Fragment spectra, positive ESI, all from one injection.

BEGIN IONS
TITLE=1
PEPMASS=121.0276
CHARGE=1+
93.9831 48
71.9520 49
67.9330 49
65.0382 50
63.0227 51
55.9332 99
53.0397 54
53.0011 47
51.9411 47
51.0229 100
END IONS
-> Likely formula C7H4O2 ([M+H]+, ion C7H5O2+). Much of the strong signal is not assigned to this ion. Eluted at 479 s.

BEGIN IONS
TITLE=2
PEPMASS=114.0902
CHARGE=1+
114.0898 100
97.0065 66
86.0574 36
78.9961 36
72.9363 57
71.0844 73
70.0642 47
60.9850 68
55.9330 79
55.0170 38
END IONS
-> Likely formula C6H11NO ([M+H]+, ion C6H12NO+). Much of the strong signal is not assigned to this ion. Eluted at 481 s.

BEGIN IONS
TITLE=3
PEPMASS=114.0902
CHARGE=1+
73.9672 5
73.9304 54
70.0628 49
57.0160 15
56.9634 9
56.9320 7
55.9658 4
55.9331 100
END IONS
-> Best ion formula, uncertain: C6H12NO+. Much of the strong signal is not assigned to this ion. Eluted at 482 s.

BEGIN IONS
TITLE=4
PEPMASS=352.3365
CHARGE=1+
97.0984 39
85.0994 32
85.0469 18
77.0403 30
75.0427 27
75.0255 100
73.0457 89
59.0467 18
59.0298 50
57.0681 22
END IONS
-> Fragments with one fitting formula: 75.0427 C3H7O2+. Formula: undetermined. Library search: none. Eluted at 482 s.

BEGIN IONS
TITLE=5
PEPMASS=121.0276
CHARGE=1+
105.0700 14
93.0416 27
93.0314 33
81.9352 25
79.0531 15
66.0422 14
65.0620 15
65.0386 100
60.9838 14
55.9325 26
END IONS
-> Likely formula C7H4O2 ([M+H]+, ion C7H5O2+). Much of the strong signal is not assigned to this ion. Eluted at 484 s.

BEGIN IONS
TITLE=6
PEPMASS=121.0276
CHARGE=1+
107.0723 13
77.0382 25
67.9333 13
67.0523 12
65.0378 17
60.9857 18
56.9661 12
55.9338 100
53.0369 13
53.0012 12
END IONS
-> Best ion formula, uncertain: C7H5O2+. Much of the strong signal is not assigned to this ion. Eluted at 485 s.

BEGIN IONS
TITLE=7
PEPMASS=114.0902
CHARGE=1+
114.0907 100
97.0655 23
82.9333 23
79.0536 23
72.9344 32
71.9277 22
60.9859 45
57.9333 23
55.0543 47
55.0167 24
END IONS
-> Ion formula C6H12NO+; adduct and structure open. Eluted at 487 s.

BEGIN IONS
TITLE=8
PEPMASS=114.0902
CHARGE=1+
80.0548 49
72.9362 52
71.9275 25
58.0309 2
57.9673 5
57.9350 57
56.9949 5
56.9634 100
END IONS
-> Ion formula C6H12NO+; adduct and structure open. A better scan would help confirm this. Much of the strong signal is not assigned to this ion. Eluted at 488 s.

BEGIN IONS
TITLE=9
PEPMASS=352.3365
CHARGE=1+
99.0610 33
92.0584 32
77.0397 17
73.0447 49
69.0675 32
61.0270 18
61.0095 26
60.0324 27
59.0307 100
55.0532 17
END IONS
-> Fragments with one fitting formula: 61.0270 C2H5O2+, 55.0532 C4H7+. Formula: undetermined. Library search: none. Eluted at 488 s.

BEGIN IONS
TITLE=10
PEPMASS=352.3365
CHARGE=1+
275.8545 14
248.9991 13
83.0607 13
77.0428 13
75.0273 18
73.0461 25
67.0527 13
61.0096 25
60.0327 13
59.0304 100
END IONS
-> Fragments with one fitting formula: 83.0607 C4H7N2+. Formula: undetermined. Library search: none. Eluted at 489 s.

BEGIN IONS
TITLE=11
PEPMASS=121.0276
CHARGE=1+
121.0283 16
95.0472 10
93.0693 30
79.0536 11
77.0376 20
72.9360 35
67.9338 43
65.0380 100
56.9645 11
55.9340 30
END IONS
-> Best ion formula, uncertain: C7H5O2+. Much of the strong signal is not assigned to this ion. Eluted at 489 s.

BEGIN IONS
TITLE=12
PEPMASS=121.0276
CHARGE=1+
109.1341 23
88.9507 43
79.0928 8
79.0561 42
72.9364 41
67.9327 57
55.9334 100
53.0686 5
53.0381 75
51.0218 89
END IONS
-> Best ion formula, uncertain: C7H5O2+. Much of the strong signal is not assigned to this ion. Eluted at 490 s.

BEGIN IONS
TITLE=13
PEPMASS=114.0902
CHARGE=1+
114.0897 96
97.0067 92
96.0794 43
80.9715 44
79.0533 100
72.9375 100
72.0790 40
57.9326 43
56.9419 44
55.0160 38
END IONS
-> Likely formula C6H11NO ([M+H]+, ion C6H12NO+). Much of the strong signal is not assigned to this ion. Eluted at 493 s.

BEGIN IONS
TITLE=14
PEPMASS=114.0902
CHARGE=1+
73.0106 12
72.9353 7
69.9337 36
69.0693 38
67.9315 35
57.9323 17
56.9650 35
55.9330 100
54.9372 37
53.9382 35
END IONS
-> Best ion formula, uncertain: C6H12NO+. Much of the strong signal is not assigned to this ion. Eluted at 493 s.

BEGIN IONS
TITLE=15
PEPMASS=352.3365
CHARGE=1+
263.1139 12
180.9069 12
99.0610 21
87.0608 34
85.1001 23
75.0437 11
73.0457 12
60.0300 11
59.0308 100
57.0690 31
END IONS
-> Fragments with one fitting formula: 85.1001 C6H13+, 75.0437 C3H7O2+, 57.0690 C4H9+. Formula: undetermined. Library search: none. Eluted at 494 s.

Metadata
Sample origin: Brachypodium distachyon
Instrument: 6520 Quadrupole Time-of-Flight LC/MS
Study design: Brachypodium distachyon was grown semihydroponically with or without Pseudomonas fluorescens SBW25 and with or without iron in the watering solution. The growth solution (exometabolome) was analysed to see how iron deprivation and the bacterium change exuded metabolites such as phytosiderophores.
Strain: Bd21 and SBW25
Material: plant growth solution
Data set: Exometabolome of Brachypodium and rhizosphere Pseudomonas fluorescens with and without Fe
